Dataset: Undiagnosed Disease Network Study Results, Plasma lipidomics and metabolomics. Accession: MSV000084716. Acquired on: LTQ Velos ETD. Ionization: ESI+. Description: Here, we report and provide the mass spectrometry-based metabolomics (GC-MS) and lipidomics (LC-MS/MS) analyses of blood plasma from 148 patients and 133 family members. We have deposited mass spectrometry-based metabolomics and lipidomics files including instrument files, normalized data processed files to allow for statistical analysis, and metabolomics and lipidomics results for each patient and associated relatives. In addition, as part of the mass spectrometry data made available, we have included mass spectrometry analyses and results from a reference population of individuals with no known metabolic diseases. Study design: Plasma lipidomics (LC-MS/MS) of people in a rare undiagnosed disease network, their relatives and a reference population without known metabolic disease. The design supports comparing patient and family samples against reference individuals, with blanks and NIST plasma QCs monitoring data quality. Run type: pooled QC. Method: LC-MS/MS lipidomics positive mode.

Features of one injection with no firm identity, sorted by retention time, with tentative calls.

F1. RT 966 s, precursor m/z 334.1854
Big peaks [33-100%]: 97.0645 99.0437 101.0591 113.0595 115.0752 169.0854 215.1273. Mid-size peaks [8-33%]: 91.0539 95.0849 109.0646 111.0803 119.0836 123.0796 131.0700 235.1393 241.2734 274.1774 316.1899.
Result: Ion formula probably C15H28NO7+. The call may need more than this one scan.
Annotated peaks: 91.0539: C7H7+ | 95.0849: C7H11+ | 97.0645: C6H9O+ | 99.0437: C5H7O2+ | 101.0591: C5H9O2+ | 109.0646: C7H9O+ | 111.0803: C7H11O+ | 113.0595: C6H9O2+ | 115.0752: C6H11O2+ | 123.0796: C8H11O+ | 131.0700: C6H11O3+ | 169.0854: C9H13O3+ | 215.1273: C11H19O4+

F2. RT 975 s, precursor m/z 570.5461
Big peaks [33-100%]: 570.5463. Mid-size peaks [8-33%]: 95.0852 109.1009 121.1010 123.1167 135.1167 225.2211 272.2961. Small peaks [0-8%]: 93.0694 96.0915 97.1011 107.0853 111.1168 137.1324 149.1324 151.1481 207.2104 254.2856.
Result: Small ions: 151.1481 C11H19+, 149.1324 C11H17+, 137.1324 C10H17+, 135.1167 C10H15+, 123.1167 C9H15+, 121.1010 C9H13+, 111.1168 C8H15+, 109.1009 C8H13+, 107.0853 C8H11+, 97.1011 C7H13+, 95.0852 C7H11+, 93.0694 C7H9+. No formula scored well. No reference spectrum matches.

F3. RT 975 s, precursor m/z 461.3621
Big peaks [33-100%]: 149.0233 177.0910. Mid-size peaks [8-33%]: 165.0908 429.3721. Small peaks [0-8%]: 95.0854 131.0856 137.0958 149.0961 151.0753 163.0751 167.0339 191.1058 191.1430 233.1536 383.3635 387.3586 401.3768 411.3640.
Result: Ion formula probably C29H49O4+.
Annotated peaks: 137.0958: C9H13O+ | 149.0233: C8H5O3+ | 149.0961: C10H13O+ | 165.0908: C10H13O2+ | 167.0339: C8H7O4+ | 177.0910: C11H13O2+ | 191.1430: C13H19O+ | 233.1536: C15H21O2+

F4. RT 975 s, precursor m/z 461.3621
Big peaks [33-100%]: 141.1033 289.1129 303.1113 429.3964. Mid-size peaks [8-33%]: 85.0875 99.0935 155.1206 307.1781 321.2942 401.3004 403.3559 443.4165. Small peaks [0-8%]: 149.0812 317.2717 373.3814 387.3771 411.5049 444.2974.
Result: Ion formula probably C29H49O4+. This scan alone may not settle the call. Some main peaks are unassigned, so the spectrum may be mixed.

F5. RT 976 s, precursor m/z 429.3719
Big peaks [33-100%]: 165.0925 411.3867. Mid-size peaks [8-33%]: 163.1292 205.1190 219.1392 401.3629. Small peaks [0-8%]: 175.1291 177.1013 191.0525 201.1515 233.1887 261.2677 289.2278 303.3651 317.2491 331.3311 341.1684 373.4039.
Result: Ion formula probably C29H49O2+.

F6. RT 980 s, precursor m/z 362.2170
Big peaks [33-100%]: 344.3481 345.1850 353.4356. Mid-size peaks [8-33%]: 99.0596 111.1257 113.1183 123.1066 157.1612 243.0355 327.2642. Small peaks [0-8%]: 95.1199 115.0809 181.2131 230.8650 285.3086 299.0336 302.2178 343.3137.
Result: The ion is C17H32NO7+. This scan alone may not settle the call.

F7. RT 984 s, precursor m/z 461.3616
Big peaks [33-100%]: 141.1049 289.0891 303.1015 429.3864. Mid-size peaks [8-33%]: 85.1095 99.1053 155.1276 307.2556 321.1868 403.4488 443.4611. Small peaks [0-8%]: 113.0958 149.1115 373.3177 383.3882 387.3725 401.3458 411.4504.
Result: Ion formula probably C29H49O4+. This scan alone may not settle the call. Some main peaks are unassigned, so the spectrum may be mixed.

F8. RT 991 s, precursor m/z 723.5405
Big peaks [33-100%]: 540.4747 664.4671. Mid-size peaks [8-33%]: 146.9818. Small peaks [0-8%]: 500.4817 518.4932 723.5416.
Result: A weak lead: SM 34:2;O2, C39H77N2O6P, [M+Na]+.
Annotated peaks: 146.9818: C2H5NaO4P+ | 664.4671: C36H68NNaO6P+ (loss of C3H9N) | 723.5416: precursor

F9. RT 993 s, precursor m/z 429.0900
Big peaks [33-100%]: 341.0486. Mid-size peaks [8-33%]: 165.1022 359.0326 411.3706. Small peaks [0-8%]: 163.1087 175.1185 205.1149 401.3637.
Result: Reads as siloxane background ion. This scan alone may not settle the call.

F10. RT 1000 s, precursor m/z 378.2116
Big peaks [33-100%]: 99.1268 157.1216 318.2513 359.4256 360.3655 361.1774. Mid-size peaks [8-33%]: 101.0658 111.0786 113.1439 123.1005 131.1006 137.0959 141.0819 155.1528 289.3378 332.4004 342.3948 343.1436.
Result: Small ions: 137.0959 C9H13O+. No formula scored well. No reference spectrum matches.

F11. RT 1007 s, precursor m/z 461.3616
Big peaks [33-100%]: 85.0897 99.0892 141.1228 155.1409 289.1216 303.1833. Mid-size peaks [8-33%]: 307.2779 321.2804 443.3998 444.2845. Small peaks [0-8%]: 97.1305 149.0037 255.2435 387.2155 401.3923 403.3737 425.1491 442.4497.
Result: Ion formula probably C29H49O4+. This scan alone may not settle the call. Some main peaks are unassigned, so the spectrum may be mixed.

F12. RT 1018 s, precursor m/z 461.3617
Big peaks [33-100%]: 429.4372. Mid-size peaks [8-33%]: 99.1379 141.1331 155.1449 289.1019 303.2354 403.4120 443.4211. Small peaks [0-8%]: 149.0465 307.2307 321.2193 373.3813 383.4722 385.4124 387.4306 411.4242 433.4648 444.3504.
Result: Ion formula probably C29H49O4+. This scan alone may not settle the call. Some main peaks are unassigned, so the spectrum may be mixed.

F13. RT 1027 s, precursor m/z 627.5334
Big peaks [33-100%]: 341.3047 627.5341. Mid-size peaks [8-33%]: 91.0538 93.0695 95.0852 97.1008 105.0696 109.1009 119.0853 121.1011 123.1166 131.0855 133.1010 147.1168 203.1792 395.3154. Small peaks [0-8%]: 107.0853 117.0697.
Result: Ion formula probably C41H71O4+.
Annotated peaks: 91.0538: C7H7+ | 93.0695: C7H9+ | 95.0852: C7H11+ | 97.1008: C7H13+ | 105.0696: C8H9+ | 107.0853: C8H11+ | 109.1009: C8H13+ | 117.0697: C9H9+ | 119.0853: C9H11+ | 121.1011: C9H13+ | 123.1166: C9H15+ | 131.0855: C10H11+ | 133.1010: C10H13+ | 147.1168: C11H15+ | 203.1792: C15H23+ | 341.3047: C21H41O3+ | 395.3154: C24H43O4+ | 627.5341: precursor

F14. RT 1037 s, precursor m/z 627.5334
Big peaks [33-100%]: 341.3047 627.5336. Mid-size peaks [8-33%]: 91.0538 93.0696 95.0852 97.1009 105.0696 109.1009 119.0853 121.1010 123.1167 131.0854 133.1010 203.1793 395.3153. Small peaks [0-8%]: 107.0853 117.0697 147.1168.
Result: Ion formula probably C41H71O4+.
Annotated peaks: 91.0538: C7H7+ | 93.0696: C7H9+ | 95.0852: C7H11+ | 97.1009: C7H13+ | 105.0696: C8H9+ | 107.0853: C8H11+ | 109.1009: C8H13+ | 117.0697: C9H9+ | 119.0853: C9H11+ | 121.1010: C9H13+ | 123.1167: C9H15+ | 131.0854: C10H11+ | 133.1010: C10H13+ | 147.1168: C11H15+ | 203.1793: C15H23+ | 341.3047: C21H41O3+ | 395.3153: C24H43O4+ | 627.5336: precursor

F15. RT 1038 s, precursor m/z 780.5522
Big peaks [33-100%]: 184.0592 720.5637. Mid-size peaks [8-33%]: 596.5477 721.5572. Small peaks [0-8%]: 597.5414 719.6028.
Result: The ion is C44H79NO8P+. This scan alone may not settle the call.

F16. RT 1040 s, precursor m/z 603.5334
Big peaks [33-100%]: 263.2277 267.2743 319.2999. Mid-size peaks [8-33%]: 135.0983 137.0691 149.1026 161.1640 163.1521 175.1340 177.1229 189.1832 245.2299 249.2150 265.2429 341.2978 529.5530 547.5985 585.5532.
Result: Ion formula probably C39H71O4+.

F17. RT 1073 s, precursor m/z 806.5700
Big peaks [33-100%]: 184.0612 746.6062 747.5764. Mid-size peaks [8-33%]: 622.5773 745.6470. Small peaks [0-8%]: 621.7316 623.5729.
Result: Ion formula probably C46H81NO8P+.

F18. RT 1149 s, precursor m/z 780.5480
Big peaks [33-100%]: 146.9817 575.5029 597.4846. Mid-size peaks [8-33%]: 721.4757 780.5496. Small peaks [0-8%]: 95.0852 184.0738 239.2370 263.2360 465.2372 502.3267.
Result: C42H80NNaO8P+; most likely C42H80NO8P as [M+Na]+. No structure assigned.
Annotated peaks: 146.9817: C2H5NaO4P+ | 465.2372: C23H39NaO6P+ | 721.4757: C39H71NaO8P+ (loss of C3H9N) | 780.5496: precursor

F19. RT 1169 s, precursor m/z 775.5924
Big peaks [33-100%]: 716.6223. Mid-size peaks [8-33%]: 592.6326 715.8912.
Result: Ion formula probably C42H84N2O8P+. This scan alone may not settle the call.

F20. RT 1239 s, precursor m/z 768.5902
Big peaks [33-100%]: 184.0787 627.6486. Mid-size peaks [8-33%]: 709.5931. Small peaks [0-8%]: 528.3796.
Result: Ion formula probably C44H83NO7P+. Some main peaks are unassigned, so the spectrum may be mixed.

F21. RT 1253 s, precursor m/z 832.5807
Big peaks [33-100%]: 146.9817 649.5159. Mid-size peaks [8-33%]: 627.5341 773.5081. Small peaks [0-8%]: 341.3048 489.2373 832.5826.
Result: A weak lead: PC 38:4, C46H84NO8P, [M+Na]+.
Annotated peaks: 146.9817: C2H5NaO4P+ | 341.3048: C21H41O3+ | 773.5081: C43H75NaO8P+ (loss of C3H9N) | 832.5826: precursor

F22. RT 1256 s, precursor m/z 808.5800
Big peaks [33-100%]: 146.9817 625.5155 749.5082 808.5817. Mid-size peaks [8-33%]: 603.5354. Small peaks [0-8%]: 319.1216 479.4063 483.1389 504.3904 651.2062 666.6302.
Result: Ion formula probably C44H84NNaO8P+.
Annotated peaks: 146.9817: C2H5NaO4P+ | 603.5354: C39H71O4+ | 749.5082: C41H75NaO8P+ (loss of C3H9N) | 808.5817: precursor

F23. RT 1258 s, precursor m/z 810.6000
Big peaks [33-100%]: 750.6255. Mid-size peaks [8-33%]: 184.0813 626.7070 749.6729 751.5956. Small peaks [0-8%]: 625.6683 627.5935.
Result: Ion formula probably C46H85NO8P+.

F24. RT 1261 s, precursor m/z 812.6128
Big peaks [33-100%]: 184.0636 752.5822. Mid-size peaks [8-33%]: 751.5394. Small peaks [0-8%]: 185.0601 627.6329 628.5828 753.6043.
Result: Ion formula probably C46H87NO8P+. This scan alone may not settle the call.
Annotated peaks: 628.5828: C45H74N+

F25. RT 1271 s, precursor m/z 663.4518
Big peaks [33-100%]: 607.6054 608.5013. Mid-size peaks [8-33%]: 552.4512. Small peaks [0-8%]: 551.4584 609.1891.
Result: The ion is C42H64O4P+. This scan alone may not settle the call. Some main peaks are unassigned, so the spectrum may be mixed.
